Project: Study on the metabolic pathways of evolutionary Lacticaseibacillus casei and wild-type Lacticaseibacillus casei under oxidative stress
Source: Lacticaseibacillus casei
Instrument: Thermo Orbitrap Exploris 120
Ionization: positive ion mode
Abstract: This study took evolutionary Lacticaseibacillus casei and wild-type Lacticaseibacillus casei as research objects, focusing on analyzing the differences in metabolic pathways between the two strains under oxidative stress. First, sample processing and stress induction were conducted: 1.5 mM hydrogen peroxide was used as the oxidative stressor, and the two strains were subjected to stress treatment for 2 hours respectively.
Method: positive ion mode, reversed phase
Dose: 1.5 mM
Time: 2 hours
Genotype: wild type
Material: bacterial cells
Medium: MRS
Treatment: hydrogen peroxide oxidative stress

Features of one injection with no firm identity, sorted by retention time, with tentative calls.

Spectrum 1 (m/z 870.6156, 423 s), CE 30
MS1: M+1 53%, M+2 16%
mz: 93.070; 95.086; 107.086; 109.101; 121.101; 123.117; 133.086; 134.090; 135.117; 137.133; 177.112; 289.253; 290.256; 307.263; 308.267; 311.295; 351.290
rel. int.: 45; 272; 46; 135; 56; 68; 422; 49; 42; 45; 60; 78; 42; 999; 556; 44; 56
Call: By mass alone: 133.086 C6H13O3+, 109.101 C8H13+, 95.086 C7H11+. Often a marker: 133.086 (polyethylene glycol unit); isomers are possible.

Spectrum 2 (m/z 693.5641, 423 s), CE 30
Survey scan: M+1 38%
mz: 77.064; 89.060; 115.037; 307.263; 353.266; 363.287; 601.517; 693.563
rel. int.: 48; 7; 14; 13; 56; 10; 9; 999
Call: Assigned ions: 353.266 C19H38NaO4+, 307.263 C20H35O2+, 115.037 C3H8NaO3+. Best ion formula, uncertain: C40H78NaO7+. (p = 0.60)

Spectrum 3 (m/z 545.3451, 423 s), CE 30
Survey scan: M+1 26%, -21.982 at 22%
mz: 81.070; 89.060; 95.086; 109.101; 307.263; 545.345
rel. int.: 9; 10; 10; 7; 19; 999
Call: Tentatively CC(C)C1=CC2=CCC3C(C)(C(=O)OCCOCCOCCOCCOCCO)CCCC3(C)C2CC1 (C30H50O7, [M+Na]+). This ion alone may not settle the call. (p = 0.64)

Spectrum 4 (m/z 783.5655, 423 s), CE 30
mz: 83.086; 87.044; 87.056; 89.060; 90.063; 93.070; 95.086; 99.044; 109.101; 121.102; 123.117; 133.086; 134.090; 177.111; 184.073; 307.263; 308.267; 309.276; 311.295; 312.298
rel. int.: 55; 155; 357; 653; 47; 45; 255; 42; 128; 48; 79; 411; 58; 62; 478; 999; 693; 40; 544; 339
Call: By mass alone: 133.086 C6H13O3+, 89.060 C4H9O2+, 87.056 C3H7N2O+. Often a marker: 133.086 (polyethylene glycol unit), 89.060 (polyethylene glycol unit); isomers are possible. The spectrum may be mixed.

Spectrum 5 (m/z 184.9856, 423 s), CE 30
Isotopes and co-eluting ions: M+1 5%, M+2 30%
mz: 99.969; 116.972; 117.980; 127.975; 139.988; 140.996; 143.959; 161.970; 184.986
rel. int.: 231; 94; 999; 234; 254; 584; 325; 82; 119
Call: Reads as inorganic or metal-containing ion. (p = 0.80)

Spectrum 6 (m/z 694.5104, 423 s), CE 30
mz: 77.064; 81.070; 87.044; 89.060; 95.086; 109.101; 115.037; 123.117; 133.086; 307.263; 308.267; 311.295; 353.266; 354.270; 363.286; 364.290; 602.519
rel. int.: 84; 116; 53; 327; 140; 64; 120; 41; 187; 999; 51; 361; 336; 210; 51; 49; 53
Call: C36H72NO11+; most likely C36H68O11 as [M+NH4]+. No structure assigned. Class: Fatty Acyls. This scan alone may not settle the call. (p = 0.87) The spectrum may be mixed.
Ranked candidates for C36H68O11 [M+NH4]+: 0.18 CCCCCC=CCC=CCCCCCCCC(=O)OCCOCCOCCOCCOCCOCCOCCOCCOCCO (in silico) | 0.82 not listed

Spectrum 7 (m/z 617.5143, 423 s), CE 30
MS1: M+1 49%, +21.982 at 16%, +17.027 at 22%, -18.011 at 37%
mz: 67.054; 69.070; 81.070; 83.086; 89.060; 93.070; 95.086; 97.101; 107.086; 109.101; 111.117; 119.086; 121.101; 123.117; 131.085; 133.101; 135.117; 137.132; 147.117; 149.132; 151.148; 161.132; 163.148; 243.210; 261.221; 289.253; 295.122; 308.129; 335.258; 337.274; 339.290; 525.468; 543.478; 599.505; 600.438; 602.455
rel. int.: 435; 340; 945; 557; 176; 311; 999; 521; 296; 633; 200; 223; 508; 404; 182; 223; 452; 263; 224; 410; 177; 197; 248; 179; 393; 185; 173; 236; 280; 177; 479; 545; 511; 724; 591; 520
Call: Peaks explained: 543.478 C36H63O3+, 109.101 C8H13+, 97.101 C7H13+, 95.086 C7H11+, 83.086 C6H11+, 81.070 C6H9+. Best ion formula, uncertain: C39H69O5+. (p = 0.70)

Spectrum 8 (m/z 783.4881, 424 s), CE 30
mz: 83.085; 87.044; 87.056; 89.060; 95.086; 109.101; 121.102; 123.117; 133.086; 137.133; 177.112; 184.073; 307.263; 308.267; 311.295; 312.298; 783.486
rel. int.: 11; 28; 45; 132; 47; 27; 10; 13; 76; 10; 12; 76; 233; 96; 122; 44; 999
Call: By mass alone: 133.086 C6H13O3+, 95.086 C7H11+, 89.060 C4H9O2+. Often a marker: 133.086 (polyethylene glycol unit), 89.060 (polyethylene glycol unit); isomers are possible. The spectrum may be mixed.

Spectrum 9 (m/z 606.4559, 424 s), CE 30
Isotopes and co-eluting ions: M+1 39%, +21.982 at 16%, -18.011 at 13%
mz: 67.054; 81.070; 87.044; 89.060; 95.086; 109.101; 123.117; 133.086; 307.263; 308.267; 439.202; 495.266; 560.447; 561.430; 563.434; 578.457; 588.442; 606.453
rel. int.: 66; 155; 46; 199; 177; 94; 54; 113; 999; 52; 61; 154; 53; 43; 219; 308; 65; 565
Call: By mass alone: 95.086 C7H11+, 89.060 C4H9O2+, 81.070 C6H9+. Often a marker: 89.060 (polyethylene glycol unit); isomers are possible.

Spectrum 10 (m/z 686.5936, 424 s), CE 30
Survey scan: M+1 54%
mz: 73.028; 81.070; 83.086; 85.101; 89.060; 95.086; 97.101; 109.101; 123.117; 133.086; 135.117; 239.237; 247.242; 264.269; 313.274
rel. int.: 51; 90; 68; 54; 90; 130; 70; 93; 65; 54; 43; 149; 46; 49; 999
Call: Fragment formulas: 313.274 C19H37O3+, 239.237 C16H31O+, 109.101 C8H13+, 95.086 C7H11+. Tentatively CCCCCCCCC=CCCCCCCCC(=O)OCC(CO)OCC(CO)OC(=O)CCCCCCCCCCCCCCC or a related isomer (C40H76O7, [M+NH4]+). Class: Glycerolipids. (p = 0.51).
Ranked candidates for C40H76O7 [M+NH4]+: 0.06 CCCCCCCCC=CCCCCCCCC(=O)OCC(CO)OC(CO)COC(=O)CCCCCCCCCCCCCCC | 0.05 CCCCCCCCC=CCCCCCCCC(=O)OCC(CO)OCC(CO)OC(=O)CCCCCCCCCCCCCCC | 0.89 not listed

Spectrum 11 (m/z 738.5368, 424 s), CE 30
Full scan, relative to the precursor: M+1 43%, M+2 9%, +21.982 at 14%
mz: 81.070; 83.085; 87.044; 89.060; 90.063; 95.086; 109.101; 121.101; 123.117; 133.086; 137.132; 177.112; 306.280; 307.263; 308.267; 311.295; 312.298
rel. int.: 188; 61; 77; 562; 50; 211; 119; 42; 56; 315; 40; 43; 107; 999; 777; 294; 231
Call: Tentatively CCCCCC=CCC=CCCCCCCCC(=O)OCCOCCOCCOCCOCCOCCOCCOCCOCCOCCO or a related isomer (C38H72O12, [M+NH4]+). This scan alone may not settle the call. (p = 0.61).
Ranked candidates for C38H72O12 [M+NH4]+: 0.61 CCCCCC=CCC=CCCCCCCCC(=O)OCCOCCOCCOCCOCCOCCOCCOCCOCCOCCO | 0.39 not listed

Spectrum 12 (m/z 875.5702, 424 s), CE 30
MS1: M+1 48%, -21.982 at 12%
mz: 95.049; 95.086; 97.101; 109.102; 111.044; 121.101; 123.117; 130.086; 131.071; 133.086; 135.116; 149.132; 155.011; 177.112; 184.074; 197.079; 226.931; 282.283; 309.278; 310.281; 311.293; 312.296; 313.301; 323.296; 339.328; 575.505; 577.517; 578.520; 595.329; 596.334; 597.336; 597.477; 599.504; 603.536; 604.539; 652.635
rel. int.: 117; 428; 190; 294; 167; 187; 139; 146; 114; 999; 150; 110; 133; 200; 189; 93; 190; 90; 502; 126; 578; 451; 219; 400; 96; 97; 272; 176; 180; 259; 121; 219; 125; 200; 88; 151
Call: By mass alone: 133.086 C6H13O3+, 109.102 C8H13+, 95.086 C7H11+. Often a marker: 133.086 (polyethylene glycol unit); isomers are possible.

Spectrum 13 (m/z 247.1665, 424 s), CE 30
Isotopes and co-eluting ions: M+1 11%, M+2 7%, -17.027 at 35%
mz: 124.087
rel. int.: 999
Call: Best ion formula, uncertain: C12H19N6+. (p = 0.74)

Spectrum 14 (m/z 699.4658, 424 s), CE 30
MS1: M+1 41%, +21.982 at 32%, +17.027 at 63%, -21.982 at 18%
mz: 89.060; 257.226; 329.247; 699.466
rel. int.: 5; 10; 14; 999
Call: C36H68NaO11+; most likely C36H68O11 as [M+Na]+. No structure assigned. Class: Fatty Acyls. This ion alone may not settle the call. (p = 0.87)

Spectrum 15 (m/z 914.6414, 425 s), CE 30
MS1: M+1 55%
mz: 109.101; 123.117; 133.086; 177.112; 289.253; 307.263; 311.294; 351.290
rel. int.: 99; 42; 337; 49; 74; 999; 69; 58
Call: By mass alone: 133.086 C6H13O3+, 109.101 C8H13+. Often a marker: 133.086 (polyethylene glycol unit); isomers are possible.

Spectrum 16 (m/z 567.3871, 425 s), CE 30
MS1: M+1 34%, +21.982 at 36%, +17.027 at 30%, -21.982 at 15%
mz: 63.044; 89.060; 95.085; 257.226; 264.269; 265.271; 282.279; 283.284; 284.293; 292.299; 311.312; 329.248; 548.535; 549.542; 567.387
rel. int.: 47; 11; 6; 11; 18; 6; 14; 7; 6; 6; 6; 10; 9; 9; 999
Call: Composition C30H56NaO8+; not identified further. This ion alone may not settle the call.
